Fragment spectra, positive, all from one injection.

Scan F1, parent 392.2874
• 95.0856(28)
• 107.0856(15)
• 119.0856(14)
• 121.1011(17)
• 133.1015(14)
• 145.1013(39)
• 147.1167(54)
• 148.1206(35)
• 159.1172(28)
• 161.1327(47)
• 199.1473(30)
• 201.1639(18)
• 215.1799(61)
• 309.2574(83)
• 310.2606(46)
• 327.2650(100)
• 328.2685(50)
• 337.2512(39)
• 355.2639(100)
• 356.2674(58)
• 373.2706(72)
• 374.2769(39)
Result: Composition C24H39O4+; not identified further. The selected precursor is its M+1 isotope peak. Estimated probability 0.98. RT 330 s.

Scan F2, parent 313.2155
• 57.0531(4)
• 71.9541(5)
• 107.0857(5) "C8H11+"
• 119.0857(21) "C9H11+ (C12H18O2 lost)"
• 133.1016(8) "C10H13+ (C11H16O2 lost)"
• 145.1014(5) "C11H13+ (C10H16O2 lost)"
• 157.1017(11) "C12H13+ (C9H16O2 lost)"
• 159.1178(7) "C12H15+ (C9H14O2 lost)"
• 171.1171(29) "C13H15+ (C8H14O2 lost)"
• 185.0964(10) "C13H13O+ (C8H16O lost)"
• 313.2154(100) "C21H29O2+ (precursor)"
Result: Ion C21H29O2+, likely [M+H]+ of C21H28O2; structure open. A better scan would help confirm this. Estimated probability 0.82. RT 348 s.
Chance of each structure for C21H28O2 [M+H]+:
dydrogesterone, CC(=O)C1CCC2C3C=CC4=CC(=O)CCC4(C)C3CCC12C (40%)
C#CC1(O)CCC2C3CCC4=CC(O)C=CC4(C)C3CCC21C (11%)
COC1=CC2=CCC3C(=CCC4(C)C(=O)C(C)CC34)C2(C)CC1 (9%)
not listed (40%)

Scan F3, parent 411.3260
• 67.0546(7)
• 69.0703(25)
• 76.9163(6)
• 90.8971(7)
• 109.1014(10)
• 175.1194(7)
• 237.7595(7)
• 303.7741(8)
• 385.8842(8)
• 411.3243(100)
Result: Ion formula probably C28H43O2+. RT 354 s.

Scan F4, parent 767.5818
• 81.0701(6) "C6H9+"
• 95.0857(5) "C7H11+"
• 107.0855(5) "C8H11+"
• 109.1013(5) "C8H13+"
• 121.1012(5) "C9H13+"
• 135.1169(8) "C10H15+"
• 147.1168(5) "C11H15+"
• 149.1326(7) "C11H17+"
• 161.1329(7) "C12H17+"
• 175.1484(6) "C13H19+"
• 189.1639(4) "C14H21+"
• 195.1377(6) "C12H19O2+"
• 215.1796(10) "C16H23+"
• 221.1541(5) "C14H21O2+"
• 229.1953(5) "C17H25+"
• 243.2111(6) "C18H27+"
• 247.1690(5) "C16H23O2+"
• 275.2013(5) "C18H27O2+"
• 321.2579(7) "C24H33+"
• 339.2686(13) "C24H35O+"
• 357.2791(100) "C24H37O2+"
• 358.2826(11)
Result: [M+H]+ of C48H78O7; a weak lead is CC(CCC(=O)OC1CCC2(C)C(CCC3C2CC(O)C2(C)C(C(C)CCC(=O)O)CCC32)C1)C1CCC2C3CCC4CC(O)CCC4(C)C3CC(O)C12C or something close to it. Estimated probability 0.51. RT 346 s.

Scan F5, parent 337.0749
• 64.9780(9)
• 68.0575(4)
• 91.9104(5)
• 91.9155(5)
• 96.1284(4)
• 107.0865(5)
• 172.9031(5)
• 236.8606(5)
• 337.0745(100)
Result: Likely siloxane background ion. A better scan would help confirm this. Estimated probability 0.93. RT 354 s.

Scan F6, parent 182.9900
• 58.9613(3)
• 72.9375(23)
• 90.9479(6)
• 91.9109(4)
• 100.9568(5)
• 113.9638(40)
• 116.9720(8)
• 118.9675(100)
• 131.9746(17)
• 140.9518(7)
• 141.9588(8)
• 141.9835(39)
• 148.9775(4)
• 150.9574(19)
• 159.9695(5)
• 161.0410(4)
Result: Likely inorganic or metal-containing ion. Estimated probability 0.80. RT 334 s.

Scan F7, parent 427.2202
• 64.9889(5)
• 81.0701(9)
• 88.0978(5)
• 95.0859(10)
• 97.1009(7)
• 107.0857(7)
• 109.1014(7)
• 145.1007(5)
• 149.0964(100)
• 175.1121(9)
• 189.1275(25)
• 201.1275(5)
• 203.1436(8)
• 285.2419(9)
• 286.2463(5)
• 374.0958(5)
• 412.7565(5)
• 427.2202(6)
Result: Small ions: 149.0964 C10H13O+, 109.1014 C8H13+, 107.0857 C8H11+, 97.1009 C7H13+, 95.0859 C7H11+, 81.0701 C6H9+. RT 332 s.

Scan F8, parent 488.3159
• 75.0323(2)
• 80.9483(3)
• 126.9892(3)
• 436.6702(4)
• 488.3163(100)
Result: Ion formula probably C27H47NNaO3S+. This ion alone may not settle the call. RT 357 s.

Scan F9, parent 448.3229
• 75.0267(100) "C3H7S+"
• 81.0704(7) "C6H9+"
• 82.0519(5)
• 84.0834(5)
• 92.0530(40) "C3H10NS+"
• 95.0856(9) "C7H11+"
• 129.0692(5) "C10H9+"
• 133.1012(7) "C10H13+"
• 135.1171(11) "C10H15+"
• 159.1174(5) "C12H15+"
• 161.1336(8) "C12H17+"
• 163.1488(6) "C12H19+"
• 215.1792(8) "C16H23+"
• 339.2688(10) "C24H35O+ (C3H11NOS lost)"
• 400.3205(6) "C26H42NO2+ (CH4S lost)"
• 428.6903(6)
• 430.3143(68) "C27H44NOS+ (H2O lost)"
• 431.3173(9)
• 448.3239(22) "C27H46NO2S+ (precursor)"
Result: Ion formula probably C27H46NO2S+. Estimated probability 0.58. RT 356 s.
Chance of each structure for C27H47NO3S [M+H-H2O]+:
CSCCNC(=O)CCC(C)C1CCC2C3C(O)CC4CC(O)CCC4(C)C3CCC12C (41%)
CSCCNC(=O)CCC(C)C1CCC2C3CCC4CC(O)CCC4(C)C3CC(O)C12C (5%)
not listed (54%)

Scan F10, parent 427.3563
• 57.0707(4)
• 62.0606(4)
• 81.0704(6) "C6H9+"
• 95.0860(10) "C7H11+"
• 107.0862(8) "C8H11+"
• 109.1015(11) "C8H13+"
• 121.1017(9) "C9H13+"
• 135.1175(7) "C10H15+"
• 140.1143(5)
• 145.1028(5)
• 149.0963(100) "C10H13O+"
• 175.1121(11) "C12H15O+"
• 189.1279(35) "C13H17O+"
• 203.1441(6) "C14H19O+"
• 232.2241(6)
• 282.3138(5)
• 285.2417(11)
• 286.2465(7)
• 286.2839(5)
• 376.3607(6)
Result: Ion C29H47O2+, likely [M+H]+ of C29H46O2; structure open. Estimated probability 0.83. RT 333 s.
Chance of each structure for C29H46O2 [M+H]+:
CC(C)=CCCC(C)=CCCC(C)CCCC1(C)CCc2c(C)c(O)c(C)c(C)c2O1 (14%)
CC(=CCCC1(C)CCc2c(C)cc(C)c(C)c2O1)CCC=C(C)CCCC(C)CO (in silico) (9%)
not listed (77%)

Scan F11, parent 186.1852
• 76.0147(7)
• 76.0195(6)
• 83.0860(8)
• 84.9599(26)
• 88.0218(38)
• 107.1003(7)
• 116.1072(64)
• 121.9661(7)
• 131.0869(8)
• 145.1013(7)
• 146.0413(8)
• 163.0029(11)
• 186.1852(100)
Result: Composition C11H24NO+; not identified further. A better scan would help confirm this. RT 336 s.

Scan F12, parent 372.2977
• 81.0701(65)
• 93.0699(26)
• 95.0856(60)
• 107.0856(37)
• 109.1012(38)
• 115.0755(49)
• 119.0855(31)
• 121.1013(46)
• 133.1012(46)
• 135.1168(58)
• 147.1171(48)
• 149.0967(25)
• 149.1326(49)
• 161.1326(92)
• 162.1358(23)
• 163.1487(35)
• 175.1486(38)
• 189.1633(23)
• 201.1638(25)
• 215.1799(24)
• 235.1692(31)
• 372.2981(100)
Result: Ion C25H39O2+, likely [M+H-2H2O]+ of C25H42O4; structure open. The selected precursor is its M+1 isotope peak. Estimated probability 0.72. RT 363 s.

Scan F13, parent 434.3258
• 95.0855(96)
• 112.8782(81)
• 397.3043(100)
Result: Ion formula probably C26H44NO4+. A better scan would help confirm this. RT 330 s.

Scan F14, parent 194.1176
• 58.0656(17) "C3H8N+ (C8H8O2 lost)"
• 71.9523(24)
• 107.0491(1)
• 111.9687(3)
• 112.9785(12)
• 129.9794(2)
• 130.9891(10)
• 135.0442(63) "C8H7O2+ (C3H9N lost)"
• 136.0472(1)
• 194.1178(100) "C11H16NO2+ (precursor)"
Result: Ion C11H16NO2+, likely [M]+ of C11H16NO2; structure open. Estimated probability 0.81. RT 342 s.
Chance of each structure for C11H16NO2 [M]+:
(4-carboxyphenyl)methyl-trimethylazanium, C[N+](C)(C)Cc1ccc(C(=O)O)cc1 (48%)
(3-carboxyphenyl)methyl-trimethylazanium, C[N+](C)(C)Cc1cccc(C(=O)O)c1 (3%)
not listed (49%)

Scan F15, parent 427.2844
• 69.0701(3)
• 81.0701(2)
• 95.0857(7) "C7H11+"
• 109.1012(4) "C8H13+"
• 121.1009(3) "C9H13+"
• 133.1019(2)
• 149.0963(71) "C10H13O+"
• 150.0996(3)
• 205.8294(2)
• 336.1556(2)
• 346.0127(2)
• 397.6834(2)
• 409.3094(5)
• 427.2839(100) "C27H39O4+ (precursor)"
Result: Ion formula probably C27H39O4+. Estimated probability 0.73. RT 358 s.

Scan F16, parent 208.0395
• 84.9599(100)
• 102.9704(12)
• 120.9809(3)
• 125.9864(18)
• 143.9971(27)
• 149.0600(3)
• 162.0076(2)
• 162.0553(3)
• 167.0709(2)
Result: Likely inorganic or metal-containing ion. Estimated probability 0.80. RT 335 s.

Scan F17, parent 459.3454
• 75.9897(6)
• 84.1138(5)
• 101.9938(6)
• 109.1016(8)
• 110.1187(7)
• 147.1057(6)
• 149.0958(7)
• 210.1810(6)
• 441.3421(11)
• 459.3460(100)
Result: Composition C29H47O4+; not identified further. A better scan would help confirm this. RT 352 s.

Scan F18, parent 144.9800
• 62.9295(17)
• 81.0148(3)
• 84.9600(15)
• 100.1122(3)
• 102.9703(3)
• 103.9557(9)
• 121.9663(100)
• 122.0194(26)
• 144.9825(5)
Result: Likely inorganic or metal-containing ion. Estimated probability 0.80. RT 334 s.

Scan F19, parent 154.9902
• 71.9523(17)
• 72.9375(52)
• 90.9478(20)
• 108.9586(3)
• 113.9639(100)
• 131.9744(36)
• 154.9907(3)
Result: Likely inorganic or metal-containing ion. Estimated probability 0.80. RT 342 s.

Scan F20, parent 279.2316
• 57.0704(12) "C4H9+"
• 67.0546(31) "C5H7+"
• 80.9481(100)
• 81.0703(28) "C6H9+ (C12H22O2 lost)"
• 85.1015(10) "C6H13+ (C12H18O2 lost)"
• 89.9397(5)
• 93.0700(6) "C7H9+ (C11H22O2 lost)"
• 95.0857(32) "C7H11+ (C11H20O2 lost)"
• 109.1012(12) "C8H13+ (C10H18O2 lost)"
• 113.0969(8) "C7H13O+ (C11H18O lost)"
• 135.1173(8) "C10H15+ (C8H16O2 lost)"
• 141.1279(6) "C9H17O+ (C9H14O lost)"
• 261.2253(7)
• 279.2325(37) "C18H31O2+ (precursor)"
Result: Ion formula probably C18H31O2+. Estimated probability 0.86. RT 353 s.

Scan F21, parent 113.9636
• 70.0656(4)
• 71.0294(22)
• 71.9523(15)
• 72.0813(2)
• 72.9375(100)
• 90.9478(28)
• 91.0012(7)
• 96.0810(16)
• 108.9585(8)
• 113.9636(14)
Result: Reads as iron adduct ion (FeC2H4NO+). Estimated probability 0.97. RT 329 s.

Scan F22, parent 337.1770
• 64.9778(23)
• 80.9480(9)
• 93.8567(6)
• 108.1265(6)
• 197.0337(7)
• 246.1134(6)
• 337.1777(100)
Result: Ion formula probably C18H21N6O+. A better scan would help confirm this. RT 364 s.

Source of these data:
Species: Rattus norvegicus
MS platform: Q Exactive
Study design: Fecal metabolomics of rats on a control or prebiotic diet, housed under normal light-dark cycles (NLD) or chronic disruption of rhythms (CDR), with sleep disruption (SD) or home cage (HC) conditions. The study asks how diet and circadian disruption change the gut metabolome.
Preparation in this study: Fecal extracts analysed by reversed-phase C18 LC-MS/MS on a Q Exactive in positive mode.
This injection: material: feces; treatment: prebiotic diet; setting: chronic disruption of rhythms
Study: ONR Primary - Rat - fecal
